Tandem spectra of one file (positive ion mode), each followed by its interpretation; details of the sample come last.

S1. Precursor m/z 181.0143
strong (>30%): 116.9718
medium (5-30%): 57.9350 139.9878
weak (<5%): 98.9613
Likely inorganic or metal-containing ion. (p = 0.80). Retention time: 6.0 min.

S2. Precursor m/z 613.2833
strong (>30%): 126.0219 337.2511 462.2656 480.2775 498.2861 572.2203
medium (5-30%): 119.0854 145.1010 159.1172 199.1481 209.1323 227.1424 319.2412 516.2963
[M+NH4]+ of C26H45NO10S2; a weak lead is 3-Sulfocholyltaurine, CC(CCC(=O)NCCS(=O)(=O)O)C1CCC2C3C(O)CC4CC(OS(=O)(=O)O)CCC4(C)C3CC(O)C12C or something close to it. Class: Steroids and steroid derivatives. (p = 0.52). Retention time: 6.0 min.
Structure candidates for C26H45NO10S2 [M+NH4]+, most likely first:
- 3-Sulfocholyltaurine, CC(CCC(=O)NCCS(=O)(=O)O)C1CCC2C3C(O)CC4CC(OS(=O)(=O)O)CCC4(C)C3CC(O)C12C 26%
- CC(CCC(=O)NCCS(=O)(=O)O)C1CCC2C3C(OS(=O)(=O)O)CC4CC(O)CCC4(C)C3CC(O)C12C 16%
- not listed 58%
Peak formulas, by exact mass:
- 119.0854: C9H11+
- 126.0219: C2H8NO3S+
- 145.1010: C11H13+
- 159.1172: C12H15+
- 199.1481: C15H19+
- 227.1424: C16H19O+

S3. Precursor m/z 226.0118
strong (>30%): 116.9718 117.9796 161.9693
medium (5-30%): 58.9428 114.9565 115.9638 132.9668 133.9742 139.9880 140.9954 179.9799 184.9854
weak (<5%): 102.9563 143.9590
Likely inorganic or metal-containing ion. (p = 0.80). Retention time: 6.1 min.

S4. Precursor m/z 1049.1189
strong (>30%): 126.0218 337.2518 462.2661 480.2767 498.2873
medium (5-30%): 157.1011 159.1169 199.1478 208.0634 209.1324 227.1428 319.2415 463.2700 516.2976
By mass alone: 159.1169 C12H15+, 157.1011 C12H13+. Formula: undetermined. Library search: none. Retention time: 5.8 min.

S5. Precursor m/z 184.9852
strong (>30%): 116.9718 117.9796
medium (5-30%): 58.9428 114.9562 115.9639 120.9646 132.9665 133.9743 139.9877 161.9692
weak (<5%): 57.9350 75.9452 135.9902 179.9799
Likely inorganic or metal-containing ion. (p = 0.80). Retention time: 6.2 min.

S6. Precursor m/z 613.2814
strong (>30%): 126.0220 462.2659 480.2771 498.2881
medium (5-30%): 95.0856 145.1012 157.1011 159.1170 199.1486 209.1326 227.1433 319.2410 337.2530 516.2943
[M+NH4]+ of C26H45NO10S2; a weak lead is 3-Sulfocholyltaurine, CC(CCC(=O)NCCS(=O)(=O)O)C1CCC2C3C(O)CC4CC(OS(=O)(=O)O)CCC4(C)C3CC(O)C12C or something close to it. Class: Steroids and steroid derivatives. (p = 0.52). Retention time: 6.3 min.
Structure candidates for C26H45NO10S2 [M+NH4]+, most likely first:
- 3-Sulfocholyltaurine, CC(CCC(=O)NCCS(=O)(=O)O)C1CCC2C3C(O)CC4CC(OS(=O)(=O)O)CCC4(C)C3CC(O)C12C 26%
- CC(CCC(=O)NCCS(=O)(=O)O)C1CCC2C3C(OS(=O)(=O)O)CC4CC(O)CCC4(C)C3CC(O)C12C 16%
- not listed 58%
Peak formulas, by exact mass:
- 95.0856: C7H11+
- 126.0220: C2H8NO3S+
- 145.1012: C11H13+
- 157.1011: C12H13+
- 159.1170: C12H15+
- 199.1486: C15H19+
- 209.1326: C16H17+
- 227.1433: C16H19O+
- 337.2530: C24H33O+

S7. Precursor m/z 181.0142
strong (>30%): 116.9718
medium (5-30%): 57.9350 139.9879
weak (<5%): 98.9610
Likely inorganic or metal-containing ion. (p = 0.80). Retention time: 6.2 min.

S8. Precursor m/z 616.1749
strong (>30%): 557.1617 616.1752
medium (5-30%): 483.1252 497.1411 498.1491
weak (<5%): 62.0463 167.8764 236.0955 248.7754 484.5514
Tentative formulas, best first: C22H35ClN3O15+ (72% of fragment height). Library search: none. Retention time: 6.2 min.

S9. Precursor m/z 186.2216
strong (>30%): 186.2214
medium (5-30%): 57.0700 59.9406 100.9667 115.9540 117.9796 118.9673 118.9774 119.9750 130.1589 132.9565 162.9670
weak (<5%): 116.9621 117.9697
The ion is C12H28N+. Retention time: 6.1 min.

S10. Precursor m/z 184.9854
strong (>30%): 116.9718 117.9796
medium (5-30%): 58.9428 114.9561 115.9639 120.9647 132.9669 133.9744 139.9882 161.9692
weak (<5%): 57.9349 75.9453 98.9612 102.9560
Likely inorganic or metal-containing ion. (p = 0.80). Retention time: 6.0 min.

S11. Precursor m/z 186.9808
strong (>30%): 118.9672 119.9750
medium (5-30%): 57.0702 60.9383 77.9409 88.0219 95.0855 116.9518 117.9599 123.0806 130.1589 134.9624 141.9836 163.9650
Likely inorganic or metal-containing ion. (p = 0.80). Retention time: 6.3 min.

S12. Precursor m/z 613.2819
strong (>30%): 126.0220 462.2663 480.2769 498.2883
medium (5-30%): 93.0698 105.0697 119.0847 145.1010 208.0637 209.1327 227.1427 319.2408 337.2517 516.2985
The ion is C26H49N2O10S2+. Class: Steroids and steroid derivatives. (p = 0.97). Retention time: 6.2 min.
Peak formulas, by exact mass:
- 93.0698: C7H9+
- 105.0697: C8H9+
- 119.0847: C9H11+
- 126.0220: C2H8NO3S+
- 145.1010: C11H13+
- 208.0637: C7H14NO4S+
- 209.1327: C16H17+
- 227.1427: C16H19O+
- 516.2985: C26H46NO7S+ (loss of H3NO3S)

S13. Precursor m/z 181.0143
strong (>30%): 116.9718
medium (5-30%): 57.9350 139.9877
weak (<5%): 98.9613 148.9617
Likely inorganic or metal-containing ion. (p = 0.80). Retention time: 6.3 min.

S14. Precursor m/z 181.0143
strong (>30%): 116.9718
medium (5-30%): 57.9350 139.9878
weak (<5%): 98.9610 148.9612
Likely inorganic or metal-containing ion. (p = 0.80). Retention time: 6.1 min.

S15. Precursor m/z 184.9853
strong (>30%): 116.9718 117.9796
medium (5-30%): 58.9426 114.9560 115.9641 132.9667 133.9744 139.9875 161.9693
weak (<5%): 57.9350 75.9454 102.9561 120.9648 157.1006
Likely inorganic or metal-containing ion. (p = 0.80). Retention time: 5.9 min.

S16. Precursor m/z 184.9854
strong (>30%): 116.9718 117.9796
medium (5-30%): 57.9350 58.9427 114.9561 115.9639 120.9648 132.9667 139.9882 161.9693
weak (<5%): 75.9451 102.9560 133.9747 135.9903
Likely inorganic or metal-containing ion. (p = 0.80). Retention time: 6.1 min.

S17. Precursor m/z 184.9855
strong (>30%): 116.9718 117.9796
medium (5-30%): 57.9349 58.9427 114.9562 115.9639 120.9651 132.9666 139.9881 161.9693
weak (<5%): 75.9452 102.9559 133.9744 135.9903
Likely inorganic or metal-containing ion. (p = 0.80). Retention time: 6.1 min.

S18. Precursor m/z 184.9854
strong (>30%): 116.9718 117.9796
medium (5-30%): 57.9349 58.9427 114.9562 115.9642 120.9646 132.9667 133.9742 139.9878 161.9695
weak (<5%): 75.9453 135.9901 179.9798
Likely inorganic or metal-containing ion. (p = 0.80). Retention time: 5.9 min.

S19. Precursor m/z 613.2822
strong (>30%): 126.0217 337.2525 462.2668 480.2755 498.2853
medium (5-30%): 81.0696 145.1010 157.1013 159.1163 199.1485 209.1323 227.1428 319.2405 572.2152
The ion is C26H49N2O10S2+. Class: Steroids and steroid derivatives. (p = 0.97). Retention time: 6.1 min.
Peak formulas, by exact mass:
- 81.0696: C6H9+
- 126.0217: C2H8NO3S+
- 145.1010: C11H13+
- 157.1013: C12H13+
- 159.1163: C12H15+
- 199.1485: C15H19+
- 227.1428: C16H19O+
- 319.2405: C16H35N2O2S+

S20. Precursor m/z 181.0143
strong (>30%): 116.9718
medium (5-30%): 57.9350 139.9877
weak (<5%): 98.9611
Likely inorganic or metal-containing ion. (p = 0.80). Retention time: 5.9 min.

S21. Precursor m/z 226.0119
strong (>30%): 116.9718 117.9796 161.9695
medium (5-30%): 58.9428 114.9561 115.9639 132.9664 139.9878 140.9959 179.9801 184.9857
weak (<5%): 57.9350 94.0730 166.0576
Likely inorganic or metal-containing ion. (p = 0.80). Retention time: 5.9 min.

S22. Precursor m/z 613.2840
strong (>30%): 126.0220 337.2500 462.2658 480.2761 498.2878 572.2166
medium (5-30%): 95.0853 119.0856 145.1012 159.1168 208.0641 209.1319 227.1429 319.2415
[M+NH4]+ of C26H45NO10S2; a weak lead is 3-Sulfocholyltaurine, CC(CCC(=O)NCCS(=O)(=O)O)C1CCC2C3C(O)CC4CC(OS(=O)(=O)O)CCC4(C)C3CC(O)C12C or something close to it. Class: Steroids and steroid derivatives. (p = 0.52). Retention time: 5.9 min.
Structure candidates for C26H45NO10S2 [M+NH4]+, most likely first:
- 3-Sulfocholyltaurine, CC(CCC(=O)NCCS(=O)(=O)O)C1CCC2C3C(O)CC4CC(OS(=O)(=O)O)CCC4(C)C3CC(O)C12C 26%
- CC(CCC(=O)NCCS(=O)(=O)O)C1CCC2C3C(OS(=O)(=O)O)CC4CC(O)CCC4(C)C3CC(O)C12C 16%
- not listed 58%
Peak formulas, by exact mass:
- 95.0853: C7H11+
- 119.0856: C9H11+
- 126.0220: C2H8NO3S+
- 145.1012: C11H13+
- 159.1168: C12H15+
- 208.0641: C7H14NO4S+
- 227.1429: C16H19O+

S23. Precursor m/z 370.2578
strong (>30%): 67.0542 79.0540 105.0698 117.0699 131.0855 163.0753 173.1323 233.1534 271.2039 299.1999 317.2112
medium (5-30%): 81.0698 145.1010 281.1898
Likely Prostaglandin E2, CCCCCC(O)C=CC1C(O)CC(=O)C1CC=CCCCC(=O)O or a close isomer (C20H32O5, [M+NH4]+). Class: Fatty Acyls. (p = 0.89). Retention time: 5.8 min.
Structure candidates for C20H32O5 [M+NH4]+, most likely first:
- Prostaglandin E2, CCCCCC(O)C=CC1C(O)CC(=O)C1CC=CCCCC(=O)O 34%
- PGI2, CCCCCC(O)C=CC1C(O)CC2OC(=CCCCC(=O)O)CC21 6%
- CCCCCC=CCC(O)C=CC1C(=O)CC(O)C1CCCC(=O)O 6%
- CCCCC(O)CC=CC1C(O)CC(=O)C1CC=CCCCC(=O)O 4%
- CCCCCC(O)C=CC1C(O)CC2OCC(=CCCCC(=O)O)C21 3%
- not listed 47%
Peak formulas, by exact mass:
- 67.0542: C5H7+
- 79.0540: C6H7+
- 81.0698: C6H9+
- 105.0698: C8H9+
- 117.0699: C9H9+
- 131.0855: C10H11+
- 145.1010: C11H13+
- 163.0753: C10H11O2+
- 173.1323: C13H17+ (loss of C7H19NO5)
- 281.1898: C20H25O+ (loss of H11NO4)
- 299.1999: C20H27O2+ (loss of H9NO3)
- 317.2112: C20H29O3+ (loss of 2 H2O + NH3)

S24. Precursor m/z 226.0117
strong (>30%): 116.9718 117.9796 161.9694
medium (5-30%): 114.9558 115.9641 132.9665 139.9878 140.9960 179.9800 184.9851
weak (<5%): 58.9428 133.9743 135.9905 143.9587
Likely inorganic or metal-containing ion. (p = 0.80). Retention time: 6.0 min.

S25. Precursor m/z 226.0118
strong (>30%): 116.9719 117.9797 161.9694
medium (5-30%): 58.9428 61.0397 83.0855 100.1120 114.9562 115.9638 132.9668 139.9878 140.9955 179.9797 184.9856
Likely inorganic or metal-containing ion. (p = 0.80). Retention time: 6.1 min.

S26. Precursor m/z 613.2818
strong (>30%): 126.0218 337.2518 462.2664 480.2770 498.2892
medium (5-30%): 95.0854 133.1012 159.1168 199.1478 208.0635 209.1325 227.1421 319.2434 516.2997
The ion is C26H49N2O10S2+. Class: Steroids and steroid derivatives. (p = 0.97). Retention time: 6.1 min.
Peak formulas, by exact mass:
- 95.0854: C7H11+
- 126.0218: C2H8NO3S+
- 133.1012: C10H13+
- 159.1168: C12H15+
- 199.1478: C15H19+
- 208.0635: C7H14NO4S+
- 227.1421: C16H19O+
- 516.2997: C26H46NO7S+ (loss of H3NO3S)

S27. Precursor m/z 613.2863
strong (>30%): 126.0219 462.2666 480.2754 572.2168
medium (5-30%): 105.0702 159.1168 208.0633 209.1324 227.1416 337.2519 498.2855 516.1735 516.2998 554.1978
By mass alone: 159.1168 C12H15+, 105.0702 C8H9+. Formula: undetermined. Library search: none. Retention time: 5.8 min.

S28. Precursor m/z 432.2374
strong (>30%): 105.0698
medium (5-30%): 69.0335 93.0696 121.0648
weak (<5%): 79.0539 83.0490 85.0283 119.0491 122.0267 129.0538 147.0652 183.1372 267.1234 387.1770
Tentative composition C24H34NO6+. (p = 0.85). Retention time: 6.2 min.
Peak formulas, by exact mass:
- 69.0335: C4H5O+
- 93.0696: C7H9+
- 105.0698: C8H9+
- 121.0648: C8H9O+

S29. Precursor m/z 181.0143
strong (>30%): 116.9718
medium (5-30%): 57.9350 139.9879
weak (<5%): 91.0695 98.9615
Likely inorganic or metal-containing ion. (p = 0.80). Retention time: 6.0 min.

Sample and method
Species: Mus musculus
Mass spectrometer: Q Exactive
Preparation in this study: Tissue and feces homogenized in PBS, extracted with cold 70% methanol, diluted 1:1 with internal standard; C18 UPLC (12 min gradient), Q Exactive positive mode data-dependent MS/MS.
Material: ileum
Extract: 70% methanol
Title: BAAT knockout mouse metabolome
